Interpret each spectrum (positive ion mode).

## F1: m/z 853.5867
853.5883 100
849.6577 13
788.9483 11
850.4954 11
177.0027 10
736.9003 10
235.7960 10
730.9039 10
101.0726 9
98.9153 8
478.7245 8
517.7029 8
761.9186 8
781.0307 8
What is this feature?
The ion is C42H86NaO15+. This ion alone may not settle the call. RT = 5.9 min

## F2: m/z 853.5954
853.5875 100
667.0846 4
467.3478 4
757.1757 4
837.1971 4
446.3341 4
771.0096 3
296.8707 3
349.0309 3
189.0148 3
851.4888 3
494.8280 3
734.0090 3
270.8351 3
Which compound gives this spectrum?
Ion formula probably C43H86N2O12P+. This ion alone may not settle the call. RT = 5.9 min

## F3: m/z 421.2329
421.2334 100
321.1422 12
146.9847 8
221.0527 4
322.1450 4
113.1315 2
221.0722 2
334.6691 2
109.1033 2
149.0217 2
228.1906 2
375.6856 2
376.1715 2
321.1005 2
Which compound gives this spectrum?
Tentatively Tri(butoxyethyl)phosphate, CCCCOCCOP(=O)(OCCOCCCC)OCCOCCCC (C18H39O7P, [M+Na]+). RT = 5.9 min

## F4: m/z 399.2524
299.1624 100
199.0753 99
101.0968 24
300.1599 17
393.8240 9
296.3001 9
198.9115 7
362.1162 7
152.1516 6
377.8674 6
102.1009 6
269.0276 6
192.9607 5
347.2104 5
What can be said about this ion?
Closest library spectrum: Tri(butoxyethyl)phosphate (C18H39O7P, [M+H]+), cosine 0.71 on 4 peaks; too weak to name it. Formula candidates: C25H35O4+, score 0.20. RT = 5.9 min

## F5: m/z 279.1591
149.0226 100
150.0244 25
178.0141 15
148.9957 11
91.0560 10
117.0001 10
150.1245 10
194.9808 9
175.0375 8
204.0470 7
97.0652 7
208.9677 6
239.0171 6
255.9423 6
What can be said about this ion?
Likely formula C16H22O4 ([M+H]+, ion C16H23O4+). Likely class: Benzene and substituted derivatives. (p = 0.81). RT = 6.1 min.
Annotated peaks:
- 97.0652 C6H9O+
- 149.0226 C8H5O3+
Ranked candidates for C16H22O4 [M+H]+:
- 0.11 Dibutyl phthalate, CCCCOC(=O)c1ccccc1C(=O)OCCCC
- 0.03 Diisobutyl phthalate, CC(C)COC(=O)c1ccccc1C(=O)OCC(C)C
- 0.86 other

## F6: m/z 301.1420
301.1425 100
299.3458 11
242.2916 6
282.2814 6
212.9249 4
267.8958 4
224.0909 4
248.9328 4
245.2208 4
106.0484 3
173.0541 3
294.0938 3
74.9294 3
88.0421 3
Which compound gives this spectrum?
Ion formula probably C16H22NaO4+. This scan alone may not settle the call. RT = 6.1 min

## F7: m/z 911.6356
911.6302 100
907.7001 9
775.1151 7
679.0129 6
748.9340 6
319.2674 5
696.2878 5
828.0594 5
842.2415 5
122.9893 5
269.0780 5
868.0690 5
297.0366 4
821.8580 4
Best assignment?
Ion formula probably C45H92NaO16+. This ion alone may not settle the call. RT = 6.2 min

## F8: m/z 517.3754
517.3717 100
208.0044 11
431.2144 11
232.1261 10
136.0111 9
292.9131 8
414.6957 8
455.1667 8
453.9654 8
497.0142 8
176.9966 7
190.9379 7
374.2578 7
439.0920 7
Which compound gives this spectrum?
Ion formula probably C26H54NaO8+. This ion alone may not settle the call. RT = 6.5 min

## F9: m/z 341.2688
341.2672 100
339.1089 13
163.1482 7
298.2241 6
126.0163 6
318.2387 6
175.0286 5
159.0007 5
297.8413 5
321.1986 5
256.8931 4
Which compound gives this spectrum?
Ion formula probably C20H37O4+. This scan alone may not settle the call. RT = 6.5 min

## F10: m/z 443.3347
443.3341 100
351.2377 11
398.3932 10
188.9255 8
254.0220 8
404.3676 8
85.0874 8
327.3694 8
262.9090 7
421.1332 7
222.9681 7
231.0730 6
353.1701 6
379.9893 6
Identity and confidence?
Ion formula probably C23H48NaO6+. This ion alone may not settle the call. RT = 6.6 min

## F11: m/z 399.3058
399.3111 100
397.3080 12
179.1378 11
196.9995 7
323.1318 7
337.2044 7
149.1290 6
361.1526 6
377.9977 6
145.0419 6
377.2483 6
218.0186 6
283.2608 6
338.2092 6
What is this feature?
Ion formula probably C21H44NaO5+. This ion alone may not settle the call. RT = 6.6 min

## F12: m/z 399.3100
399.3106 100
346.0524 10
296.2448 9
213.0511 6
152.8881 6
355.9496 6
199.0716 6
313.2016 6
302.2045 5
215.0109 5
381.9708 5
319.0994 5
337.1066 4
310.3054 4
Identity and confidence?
Ion formula probably C21H44NaO5+. This ion alone may not settle the call. RT = 6.6 min

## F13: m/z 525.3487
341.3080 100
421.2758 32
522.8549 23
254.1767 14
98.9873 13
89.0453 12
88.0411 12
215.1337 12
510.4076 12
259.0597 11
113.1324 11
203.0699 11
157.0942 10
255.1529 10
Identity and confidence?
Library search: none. Formula: undetermined. RT = 6.6 min

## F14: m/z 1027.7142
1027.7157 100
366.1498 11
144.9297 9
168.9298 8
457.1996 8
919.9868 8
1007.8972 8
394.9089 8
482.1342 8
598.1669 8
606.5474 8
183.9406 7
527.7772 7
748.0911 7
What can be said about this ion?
Ion formula probably C51H104NaO18+. This ion alone may not settle the call. RT = 6.6 min

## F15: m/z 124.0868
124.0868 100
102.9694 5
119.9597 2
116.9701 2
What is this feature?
Likely formula C6H9N3 ([M+H]+, ion C6H10N3+). RT = 6.7 min

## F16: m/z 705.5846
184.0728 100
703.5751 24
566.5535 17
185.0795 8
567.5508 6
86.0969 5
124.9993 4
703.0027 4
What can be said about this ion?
Tentatively the lipid SM 34:0;O2 (C39H81N2O6P, [M+H]+). This scan alone may not settle the call. (p = 0.55). RT = 6.8 min.
Annotated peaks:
- 86.0969 C5H12N+
- 184.0728 C5H15NO4P+
- 566.5535 C36H72NO3+

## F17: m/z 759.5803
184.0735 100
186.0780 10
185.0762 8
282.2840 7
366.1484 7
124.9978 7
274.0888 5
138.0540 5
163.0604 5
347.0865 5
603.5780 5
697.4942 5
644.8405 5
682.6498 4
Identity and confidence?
Likely the lipid SM 40:6;O2 (C45H81N2O6P, [M+H-H2O]+). (p = 0.73). RT = 6.9 min.
Annotated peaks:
- 138.0540 C7H8NO2+
- 184.0735 C5H15NO4P+

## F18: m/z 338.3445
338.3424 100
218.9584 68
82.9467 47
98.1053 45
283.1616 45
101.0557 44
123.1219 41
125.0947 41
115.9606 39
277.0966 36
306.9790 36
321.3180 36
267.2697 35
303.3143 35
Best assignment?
Ion formula probably C22H44NO+. This scan alone may not settle the call. RT = 7.0 min

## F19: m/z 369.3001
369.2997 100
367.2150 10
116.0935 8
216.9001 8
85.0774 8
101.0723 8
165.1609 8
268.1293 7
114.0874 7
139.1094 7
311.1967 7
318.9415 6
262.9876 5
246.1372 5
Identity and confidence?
Ion formula probably C22H41O4+. This scan alone may not settle the call. RT = 7.2 min

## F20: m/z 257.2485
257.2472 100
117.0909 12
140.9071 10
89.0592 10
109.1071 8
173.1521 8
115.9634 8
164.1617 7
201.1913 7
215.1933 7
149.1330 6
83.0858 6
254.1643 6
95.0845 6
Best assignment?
The ion is C16H33O2+. RT = 7.5 min

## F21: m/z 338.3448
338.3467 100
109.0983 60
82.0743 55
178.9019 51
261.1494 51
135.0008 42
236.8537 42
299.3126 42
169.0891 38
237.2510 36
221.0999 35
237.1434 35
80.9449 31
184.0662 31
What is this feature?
Ion formula probably C22H44NO+. This scan alone may not settle the call. RT = 7.6 min

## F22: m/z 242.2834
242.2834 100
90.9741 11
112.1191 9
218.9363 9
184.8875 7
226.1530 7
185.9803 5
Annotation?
Ion formula probably C16H36N+. RT = 7.9 min

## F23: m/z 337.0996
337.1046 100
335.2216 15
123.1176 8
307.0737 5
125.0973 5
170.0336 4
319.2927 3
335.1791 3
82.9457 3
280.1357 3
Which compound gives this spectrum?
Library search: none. Formula: undetermined. RT = 7.9 min

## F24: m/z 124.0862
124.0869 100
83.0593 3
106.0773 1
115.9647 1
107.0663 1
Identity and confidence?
The ion is C6H10N3+. This scan alone may not settle the call. RT = 8.1 min

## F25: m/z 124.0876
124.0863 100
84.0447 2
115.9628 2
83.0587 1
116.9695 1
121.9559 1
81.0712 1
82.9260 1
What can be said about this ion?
Ion formula probably C6H10N3+. RT = 8.2 min

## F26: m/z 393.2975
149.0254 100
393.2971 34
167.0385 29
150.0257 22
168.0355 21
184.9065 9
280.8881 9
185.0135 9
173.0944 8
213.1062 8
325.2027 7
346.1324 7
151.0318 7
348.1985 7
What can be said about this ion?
Ion formula probably C24H41O4+. This scan alone may not settle the call. Much of the strong signal is not assigned to this ion. RT = 8.2 min

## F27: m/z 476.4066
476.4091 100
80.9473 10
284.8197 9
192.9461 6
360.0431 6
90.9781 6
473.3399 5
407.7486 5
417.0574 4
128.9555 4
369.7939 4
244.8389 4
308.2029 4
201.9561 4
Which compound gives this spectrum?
The ion is C28H55NNaO3+. This ion alone may not settle the call. RT = 8.2 min

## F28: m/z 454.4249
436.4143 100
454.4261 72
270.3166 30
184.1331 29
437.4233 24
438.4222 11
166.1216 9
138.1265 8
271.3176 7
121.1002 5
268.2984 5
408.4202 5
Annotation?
Tentatively 10-(octadecylamino)-10-oxodecanoic acid, CCCCCCCCCCCCCCCCCCNC(=O)CCCCCCCCC(=O)O or a related isomer (C28H55NO3, [M+H]+). (p = 0.66). RT = 8.3 min.
Annotated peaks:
- 121.1002 C9H13+
- 138.1265 C9H16N+
- 166.1216 C10H16NO+
- 184.1331 C10H18NO2+
- 268.2984 C18H38N+
- 270.3166 C18H40N+
- 408.4202 C27H54NO+ (loss of CH2O2)
- 436.4143 C28H54NO2+ (loss of H2O)
- 454.4261 precursor
Ranked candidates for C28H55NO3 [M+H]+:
- 0.66 10-(octadecylamino)-10-oxodecanoic acid, CCCCCCCCCCCCCCCCCCNC(=O)CCCCCCCCC(=O)O
- 0.34 other

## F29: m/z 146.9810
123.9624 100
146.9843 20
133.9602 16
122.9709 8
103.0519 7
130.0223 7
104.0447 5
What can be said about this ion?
Likely inorganic or metal-containing ion. (p = 0.80). RT = 8.3 min

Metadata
Instrument: impact
Method: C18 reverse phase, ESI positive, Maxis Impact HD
Run type: blank
Data set: Malawi Legume Study
